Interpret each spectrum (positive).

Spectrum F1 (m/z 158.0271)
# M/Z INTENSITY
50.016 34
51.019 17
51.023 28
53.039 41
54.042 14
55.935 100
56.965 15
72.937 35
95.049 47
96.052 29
Composition C6H8NO2S+; not identified further. This scan alone may not settle the call. Much of the strong signal is not assigned to this ion. Retention time: 465 s.

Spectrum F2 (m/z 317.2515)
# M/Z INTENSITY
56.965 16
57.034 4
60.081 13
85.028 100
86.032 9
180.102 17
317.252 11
Composition C17H34NO4+; not identified further. Class: Fatty Acyls. What was isolated is the M+1 isotope of that ion. Estimated probability 0.91. Retention time: 603 s.

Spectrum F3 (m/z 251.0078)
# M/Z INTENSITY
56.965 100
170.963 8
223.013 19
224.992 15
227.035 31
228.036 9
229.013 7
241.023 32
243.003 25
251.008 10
Probably not a sample metabolite as such: calcium adduct ion, CaC7H10NO5Na+. Estimated probability 0.63. Retention time: 398 s.

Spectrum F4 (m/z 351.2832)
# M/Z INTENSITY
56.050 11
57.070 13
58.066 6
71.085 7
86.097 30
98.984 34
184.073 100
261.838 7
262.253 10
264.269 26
Small ions: 86.097 C5H12N+, 71.085 C5H11+, 58.066 C3H8N+, 57.070 C4H9+, 56.050 C3H6N+. Retention time: 640 s.

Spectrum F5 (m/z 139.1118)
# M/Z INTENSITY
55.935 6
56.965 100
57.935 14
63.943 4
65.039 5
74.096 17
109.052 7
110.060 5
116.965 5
Best ion formula, uncertain: C9H15O+. Much of the strong signal is not assigned to this ion. Retention time: 467 s.

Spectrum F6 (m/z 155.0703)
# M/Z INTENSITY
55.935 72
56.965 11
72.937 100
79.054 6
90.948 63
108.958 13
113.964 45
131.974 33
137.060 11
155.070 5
Best ion formula, uncertain: C8H11O3+. The call may need more than this one scan. Much of the strong signal is not assigned to this ion. Retention time: 500 s.

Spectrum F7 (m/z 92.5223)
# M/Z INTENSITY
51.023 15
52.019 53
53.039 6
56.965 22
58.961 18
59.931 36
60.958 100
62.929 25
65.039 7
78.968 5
No confident match or formula. Retention time: 419 s.

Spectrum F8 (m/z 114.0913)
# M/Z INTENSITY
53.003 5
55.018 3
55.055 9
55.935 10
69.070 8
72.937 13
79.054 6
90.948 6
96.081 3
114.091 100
Composition C6H12NO+; not identified further. Estimated probability 1.00. Retention time: 468 s.
Peak assignments: 114.091 = C6H12NO+ (precursor); 96.081 = C6H10N+ (H2O lost); 79.054 = C6H7+ (H2O + NH3 lost); 69.070 = C5H9+ (CH3NO lost); 55.055 = C4H7+ (C2H5NO lost); 55.018 = C3H3O+ (C3H9N lost); 53.003 = C3HO+ (C3H11N lost)

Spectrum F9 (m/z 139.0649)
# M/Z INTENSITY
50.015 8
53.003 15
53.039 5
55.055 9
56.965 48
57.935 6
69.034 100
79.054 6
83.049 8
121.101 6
No confident match or formula. Retention time: 527 s.

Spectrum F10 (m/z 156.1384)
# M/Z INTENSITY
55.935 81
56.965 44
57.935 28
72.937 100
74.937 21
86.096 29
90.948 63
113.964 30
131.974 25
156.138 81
Best ion formula, uncertain: C9H18NO+. The call may need more than this one scan. Much of the strong signal is not assigned to this ion. Retention time: 495 s.

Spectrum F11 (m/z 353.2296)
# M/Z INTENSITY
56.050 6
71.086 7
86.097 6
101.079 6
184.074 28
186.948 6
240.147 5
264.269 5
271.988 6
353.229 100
Small ions: 86.097 C5H12N+, 71.086 C5H11+, 56.050 C3H6N+. Retention time: 615 s.

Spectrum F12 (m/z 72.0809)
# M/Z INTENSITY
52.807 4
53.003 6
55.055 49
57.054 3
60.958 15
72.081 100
Composition C4H10N+; not identified further. Estimated probability 1.00. Retention time: 520 s.
Peak assignments: 72.081 = C4H10N+ (precursor); 55.055 = C4H7+ (NH3 lost)

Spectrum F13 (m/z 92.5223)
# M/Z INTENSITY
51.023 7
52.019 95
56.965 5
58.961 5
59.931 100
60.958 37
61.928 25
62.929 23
No confident match or formula. Retention time: 628 s.

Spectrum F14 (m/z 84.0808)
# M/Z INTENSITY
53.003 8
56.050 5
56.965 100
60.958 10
Composition C5H10N+; not identified further. This scan alone may not settle the call. Much of the strong signal is not assigned to this ion. Retention time: 423 s.

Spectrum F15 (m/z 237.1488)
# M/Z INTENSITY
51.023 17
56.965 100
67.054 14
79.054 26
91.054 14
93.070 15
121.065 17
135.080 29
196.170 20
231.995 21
Small ions: 135.080 C9H11O+, 121.065 C8H9O+, 93.070 C7H9+, 91.054 C7H7+, 79.054 C6H7+, 67.054 C5H7+, 51.023 C4H3+. Retention time: 568 s.

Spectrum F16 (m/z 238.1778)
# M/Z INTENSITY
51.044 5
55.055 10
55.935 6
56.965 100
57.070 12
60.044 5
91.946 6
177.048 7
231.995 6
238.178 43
Small ions: 60.044 C2H6NO+, 57.070 C4H9+, 55.055 C4H7+. Retention time: 507 s.

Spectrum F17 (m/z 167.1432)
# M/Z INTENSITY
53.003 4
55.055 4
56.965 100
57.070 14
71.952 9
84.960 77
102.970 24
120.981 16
Best ion formula, uncertain: C11H19O+. This ion alone may not settle the call. Much of the strong signal is not assigned to this ion. Retention time: 555 s.

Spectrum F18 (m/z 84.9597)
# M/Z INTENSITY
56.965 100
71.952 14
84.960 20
Reads as inorganic or metal-containing ion. Estimated probability 0.80. Retention time: 390 s.

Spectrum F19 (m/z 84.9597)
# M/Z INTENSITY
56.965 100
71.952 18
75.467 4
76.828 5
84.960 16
Reads as inorganic or metal-containing ion. Estimated probability 0.80. Retention time: 575 s.

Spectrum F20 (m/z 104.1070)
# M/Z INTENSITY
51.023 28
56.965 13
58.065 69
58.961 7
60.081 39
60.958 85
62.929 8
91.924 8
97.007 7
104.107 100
Composition C5H14NO+; not identified further. Retention time: 605 s.

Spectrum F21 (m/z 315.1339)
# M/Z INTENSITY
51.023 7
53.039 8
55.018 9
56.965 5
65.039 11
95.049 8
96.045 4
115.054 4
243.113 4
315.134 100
Ion C17H19N2O4+, likely [M+H]+ of C17H18N2O4; structure open. Estimated probability 0.80. Retention time: 536 s.
Peak assignments: 315.134 = C17H19N2O4+ (precursor); 243.113 = C14H15N2O2+ (C3H4O2 lost); 115.054 = C9H7+; 96.045 = C5H6NO+; 95.049 = C6H7O+; 65.039 = C5H5+; 55.018 = C3H3O+; 53.039 = C4H5+; 51.023 = C4H3+

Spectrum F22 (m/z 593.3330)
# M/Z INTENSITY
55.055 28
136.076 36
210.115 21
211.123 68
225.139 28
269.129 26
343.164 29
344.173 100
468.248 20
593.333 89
Small ions: 136.076 C8H10NO+, 55.055 C4H7+. Tentative formulas, best first: C33H45N4O6+ (score 0.10, explains 93%). Retention time: 465 s.

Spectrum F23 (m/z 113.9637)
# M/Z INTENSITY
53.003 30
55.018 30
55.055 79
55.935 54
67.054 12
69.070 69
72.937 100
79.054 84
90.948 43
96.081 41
Probably not a sample metabolite as such: iron adduct ion, FeC2H4NO+. Estimated probability 0.93. Retention time: 461 s.

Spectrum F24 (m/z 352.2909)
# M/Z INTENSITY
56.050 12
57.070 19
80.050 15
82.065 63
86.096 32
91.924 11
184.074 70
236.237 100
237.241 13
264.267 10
Small ions: 86.096 C5H12N+, 82.065 C5H8N+, 80.050 C5H6N+, 57.070 C4H9+, 56.050 C3H6N+. Retention time: 606 s.

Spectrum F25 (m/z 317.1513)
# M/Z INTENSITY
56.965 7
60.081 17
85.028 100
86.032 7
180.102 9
Small ions: 85.028 C4H5O2+, 60.081 C3H10N+. Retention time: 602 s.

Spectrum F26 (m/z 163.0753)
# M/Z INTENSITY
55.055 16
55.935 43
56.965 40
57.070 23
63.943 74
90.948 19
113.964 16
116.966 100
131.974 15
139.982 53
Composition C10H11O2+; not identified further. This scan alone may not settle the call. Much of the strong signal is not assigned to this ion. Retention time: 421 s.

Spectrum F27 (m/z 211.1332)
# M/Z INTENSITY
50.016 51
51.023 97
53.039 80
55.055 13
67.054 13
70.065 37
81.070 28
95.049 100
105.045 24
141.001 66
Small ions: 95.049 C6H7O+, 81.070 C6H9+, 67.054 C5H7+, 55.055 C4H7+, 53.039 C4H5+, 51.023 C4H3+. Retention time: 529 s.

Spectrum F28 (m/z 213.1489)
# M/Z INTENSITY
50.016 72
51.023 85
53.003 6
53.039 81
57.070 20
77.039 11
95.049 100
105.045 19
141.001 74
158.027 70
Tentative formulas, best first: C12H21O3+ (score 0.60, explains 66%). Under C12H21O3+: peaks explained: 95.049 C6H7O+, 77.039 C6H5+, 57.070 C4H9+, 53.039 C4H5+, 53.003 C3HO+, 51.023 C4H3+. Retention time: 553 s.

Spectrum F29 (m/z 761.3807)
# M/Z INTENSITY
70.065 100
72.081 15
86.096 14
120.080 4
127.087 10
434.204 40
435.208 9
Small ions: 127.087 C6H11N2O+, 86.096 C5H12N+, 72.081 C4H10N+, 70.065 C4H8N+. Retention time: 393 s.

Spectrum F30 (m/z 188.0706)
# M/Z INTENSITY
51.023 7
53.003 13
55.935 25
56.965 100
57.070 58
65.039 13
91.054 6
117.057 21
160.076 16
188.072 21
Composition C11H10NO2+; not identified further. This ion alone may not settle the call. Retention time: 401 s.

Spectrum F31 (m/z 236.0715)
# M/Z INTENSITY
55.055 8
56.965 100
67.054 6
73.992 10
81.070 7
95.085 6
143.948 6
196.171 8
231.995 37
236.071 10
Probably not a sample metabolite as such: calcium adduct ion, CaC12H15NNa+. Estimated probability 0.55. Retention time: 557 s.

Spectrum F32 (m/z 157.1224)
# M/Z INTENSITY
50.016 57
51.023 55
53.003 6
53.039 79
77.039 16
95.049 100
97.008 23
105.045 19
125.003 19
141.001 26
Ion C9H17O2+, likely [M+H]+ of C9H16O2; structure open. Estimated probability 0.82. Retention time: 524 s.
Peak assignments: 95.049 = C6H7O+ (C3H10O lost); 77.039 = C6H5+ (C3H12O2 lost); 53.039 = C4H5+; 53.003 = C3HO+; 51.023 = C4H3+; 50.016 = C4H2+•

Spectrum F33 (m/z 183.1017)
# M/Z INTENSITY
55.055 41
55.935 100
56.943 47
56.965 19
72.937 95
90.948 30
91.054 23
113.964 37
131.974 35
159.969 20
Best ion formula, uncertain: C10H15O3+. Much of the strong signal is not assigned to this ion. Retention time: 440 s.

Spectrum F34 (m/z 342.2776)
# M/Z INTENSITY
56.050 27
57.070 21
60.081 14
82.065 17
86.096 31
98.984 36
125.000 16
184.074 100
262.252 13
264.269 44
Small ions: 86.096 C5H12N+, 82.065 C5H8N+, 60.081 C3H10N+, 57.070 C4H9+, 56.050 C3H6N+. Retention time: 604 s.

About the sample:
Sample origin: Homo sapiens
MS platform: Q Exactive
Clinical group: first episode psychosis
Material: plasma
Project: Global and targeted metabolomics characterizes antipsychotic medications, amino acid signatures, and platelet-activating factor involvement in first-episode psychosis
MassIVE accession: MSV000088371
